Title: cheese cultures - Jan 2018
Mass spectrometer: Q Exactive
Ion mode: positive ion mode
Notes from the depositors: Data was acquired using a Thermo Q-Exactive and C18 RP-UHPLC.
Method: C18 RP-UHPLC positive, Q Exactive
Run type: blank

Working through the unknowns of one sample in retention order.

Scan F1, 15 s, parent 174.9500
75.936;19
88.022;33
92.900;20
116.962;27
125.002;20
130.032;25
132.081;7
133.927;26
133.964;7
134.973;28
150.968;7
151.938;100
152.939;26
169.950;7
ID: Reads as inorganic or metal-containing ion.

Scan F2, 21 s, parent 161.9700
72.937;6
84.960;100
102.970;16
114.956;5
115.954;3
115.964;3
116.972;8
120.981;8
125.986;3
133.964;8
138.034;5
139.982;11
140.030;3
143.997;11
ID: Reads as inorganic or metal-containing ion.

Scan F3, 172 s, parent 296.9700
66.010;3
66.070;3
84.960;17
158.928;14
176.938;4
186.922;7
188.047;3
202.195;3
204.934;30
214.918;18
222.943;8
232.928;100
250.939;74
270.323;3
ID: Reads as inorganic or metal-containing ion.
